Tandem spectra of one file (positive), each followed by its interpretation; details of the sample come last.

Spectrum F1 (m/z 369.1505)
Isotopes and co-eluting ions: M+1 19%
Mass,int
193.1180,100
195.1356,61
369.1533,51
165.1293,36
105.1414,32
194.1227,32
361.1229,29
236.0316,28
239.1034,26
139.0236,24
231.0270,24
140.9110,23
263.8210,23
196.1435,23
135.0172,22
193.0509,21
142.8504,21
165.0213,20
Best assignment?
Tentative composition C16H26NaO8+. This scan alone may not settle the call. Some main peaks are unassigned, so the spectrum may be mixed. Retention time: 279 s. Collision energy 15.

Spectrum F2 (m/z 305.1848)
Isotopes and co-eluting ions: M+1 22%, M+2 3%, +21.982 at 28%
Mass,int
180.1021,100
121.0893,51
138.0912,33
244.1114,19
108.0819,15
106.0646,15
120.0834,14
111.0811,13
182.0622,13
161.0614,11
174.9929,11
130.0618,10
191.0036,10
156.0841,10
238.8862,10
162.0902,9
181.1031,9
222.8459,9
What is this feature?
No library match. Ranked ion formulas (unconfirmed): C17H25N2O3+ (60% of fragment height). Low-mass fragments fit 108.0819 C7H10N+. Retention time: 289 s. Collision energy 15.

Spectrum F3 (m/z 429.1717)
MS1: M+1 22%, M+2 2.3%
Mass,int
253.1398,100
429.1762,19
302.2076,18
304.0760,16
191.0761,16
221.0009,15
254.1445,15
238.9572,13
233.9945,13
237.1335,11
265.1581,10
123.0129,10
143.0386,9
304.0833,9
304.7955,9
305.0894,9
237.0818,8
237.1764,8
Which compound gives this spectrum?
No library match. No formula scored well. Precursor loses C6H8O6 to 253.1398. Retention time: 293 s. Collision energy 15.

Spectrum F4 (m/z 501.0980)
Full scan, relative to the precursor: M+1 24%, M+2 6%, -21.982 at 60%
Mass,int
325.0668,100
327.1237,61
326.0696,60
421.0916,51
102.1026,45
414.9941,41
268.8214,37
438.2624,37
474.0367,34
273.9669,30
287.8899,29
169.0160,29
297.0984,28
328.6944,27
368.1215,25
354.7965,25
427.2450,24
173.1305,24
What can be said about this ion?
The ion is C22H22NaO12+. This scan alone may not settle the call. Some main peaks are unassigned, so the spectrum may be mixed. Retention time: 294 s. Collision energy 15.

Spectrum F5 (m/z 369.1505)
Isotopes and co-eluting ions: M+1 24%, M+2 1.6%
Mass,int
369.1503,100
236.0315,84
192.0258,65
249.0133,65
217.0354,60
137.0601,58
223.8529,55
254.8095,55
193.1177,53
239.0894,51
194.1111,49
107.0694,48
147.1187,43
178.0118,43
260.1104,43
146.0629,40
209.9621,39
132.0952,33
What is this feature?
Tentative composition C16H26NaO8+. This scan alone may not settle the call. Some main peaks are unassigned, so the spectrum may be mixed. Retention time: 296 s. Collision energy 15.

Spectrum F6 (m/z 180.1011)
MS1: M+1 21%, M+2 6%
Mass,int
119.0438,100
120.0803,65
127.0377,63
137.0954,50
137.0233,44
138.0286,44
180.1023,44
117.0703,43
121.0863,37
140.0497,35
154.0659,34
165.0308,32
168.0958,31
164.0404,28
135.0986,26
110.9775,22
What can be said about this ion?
The ion is C10H14NO2+. This scan alone may not settle the call. Some main peaks are unassigned, so the spectrum may be mixed. Retention time: 316 s. Collision energy 15.

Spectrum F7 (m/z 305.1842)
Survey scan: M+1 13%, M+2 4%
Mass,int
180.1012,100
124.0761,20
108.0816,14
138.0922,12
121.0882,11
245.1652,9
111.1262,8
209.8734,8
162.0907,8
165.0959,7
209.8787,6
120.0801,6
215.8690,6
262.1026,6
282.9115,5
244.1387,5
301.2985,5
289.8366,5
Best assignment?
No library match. Ranked ion formulas (unconfirmed): C17H25N2O3+ (57% of fragment height). Low-mass fragments fit 108.0816 C7H10N+. Retention time: 318 s. Collision energy 15.

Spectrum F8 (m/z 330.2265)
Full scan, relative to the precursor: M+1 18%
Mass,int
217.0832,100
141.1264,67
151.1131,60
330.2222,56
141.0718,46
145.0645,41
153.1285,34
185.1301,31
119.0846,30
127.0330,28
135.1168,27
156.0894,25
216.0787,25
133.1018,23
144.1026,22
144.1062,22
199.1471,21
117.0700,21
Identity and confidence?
Tentative composition C17H32NO5+. This scan alone may not settle the call. Some main peaks are unassigned, so the spectrum may be mixed. Retention time: 337 s. Collision energy 15.

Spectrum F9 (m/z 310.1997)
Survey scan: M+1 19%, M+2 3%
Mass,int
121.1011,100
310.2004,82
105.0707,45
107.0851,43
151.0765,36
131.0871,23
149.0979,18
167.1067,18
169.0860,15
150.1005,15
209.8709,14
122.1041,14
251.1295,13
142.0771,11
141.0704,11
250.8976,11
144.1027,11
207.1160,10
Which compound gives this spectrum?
Tentative composition C17H28NO4+. (p = 0.54). Retention time: 357 s. Collision energy 15.
Annotated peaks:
310.2004 = C17H28NO4+ precursor
251.1295 = C14H19O4+
207.1160 = C16H15+
169.0860 = C9H13O3+
167.1067 = C10H15O2+
151.0765 = C9H11O2+
144.1027 = C7H14NO2+
141.0704 = C11H9+
121.1011 = C9H13+
107.0851 = C8H11+
105.0707 = C8H9+

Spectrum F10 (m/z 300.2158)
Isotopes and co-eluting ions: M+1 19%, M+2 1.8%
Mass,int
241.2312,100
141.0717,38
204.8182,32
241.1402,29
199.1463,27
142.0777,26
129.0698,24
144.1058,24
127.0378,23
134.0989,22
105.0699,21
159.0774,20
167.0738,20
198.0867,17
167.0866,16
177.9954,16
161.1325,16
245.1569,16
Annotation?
Tentative composition C16H30NO4+. This scan alone may not settle the call. Some main peaks are unassigned, so the spectrum may be mixed. Retention time: 393 s. Collision energy 15.

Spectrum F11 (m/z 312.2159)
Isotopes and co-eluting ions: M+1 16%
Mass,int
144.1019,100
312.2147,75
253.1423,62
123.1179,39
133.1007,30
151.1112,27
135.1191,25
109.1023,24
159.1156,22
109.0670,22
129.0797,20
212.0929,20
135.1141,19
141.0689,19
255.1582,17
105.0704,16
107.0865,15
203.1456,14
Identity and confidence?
Tentative composition C17H30NO4+. Class: Fatty Acyls. (p = 0.79). Retention time: 405 s. Collision energy 15.
Annotated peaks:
312.2147 = C17H30NO4+ precursor
255.1582 = C14H23O4+
253.1423 = C14H21O4+
212.0929 = C10H14NO4+
159.1156 = C12H15+
151.1112 = C10H15O+
144.1019 = C7H14NO2+
141.0689 = C11H9+
133.1007 = C10H13+
123.1179 = C9H15+
109.1023 = C8H13+
107.0865 = C8H11+
105.0704 = C8H9+

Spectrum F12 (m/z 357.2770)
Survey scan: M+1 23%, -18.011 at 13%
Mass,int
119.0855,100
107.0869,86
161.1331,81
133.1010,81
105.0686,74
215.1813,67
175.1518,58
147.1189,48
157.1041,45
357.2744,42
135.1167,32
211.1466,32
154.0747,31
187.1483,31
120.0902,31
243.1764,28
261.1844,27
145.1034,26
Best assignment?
Tentative composition C24H37O2+. (p = 0.85). Retention time: 432 s. Collision energy 15.
Annotated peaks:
261.1844 = C17H25O2+
243.1764 = C17H23O+
215.1813 = C16H23+
211.1466 = C16H19+
187.1483 = C14H19+
161.1331 = C12H17+
135.1167 = C10H15+
133.1010 = C10H13+
119.0855 = C9H11+
107.0869 = C8H11+
105.0686 = C8H9+

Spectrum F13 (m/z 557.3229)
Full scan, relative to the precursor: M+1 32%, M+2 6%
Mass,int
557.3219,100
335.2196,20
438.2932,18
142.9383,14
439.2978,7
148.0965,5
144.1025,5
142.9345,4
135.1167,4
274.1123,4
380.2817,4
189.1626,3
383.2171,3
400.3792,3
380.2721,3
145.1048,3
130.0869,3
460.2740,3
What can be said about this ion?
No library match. No formula scored well. Low-mass fragments fit 148.0965 C6H14NO3+. Retention time: 451 s. Collision energy 15.

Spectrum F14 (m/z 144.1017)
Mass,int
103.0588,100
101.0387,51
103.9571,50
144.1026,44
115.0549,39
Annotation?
Tentative composition C7H14NO2+. Some main peaks are unassigned, so the spectrum may be mixed. The spectrum may be mixed. Retention time: 496 s. Collision energy 15.

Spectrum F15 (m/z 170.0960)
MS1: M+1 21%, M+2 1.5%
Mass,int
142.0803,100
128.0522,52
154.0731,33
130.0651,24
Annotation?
Tentative composition C12H12N+. This scan alone may not settle the call. Some main peaks are unassigned, so the spectrum may be mixed. Retention time: 497 s. Collision energy 15.

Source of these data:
Acquired on: Waters SYNAPT G2-S
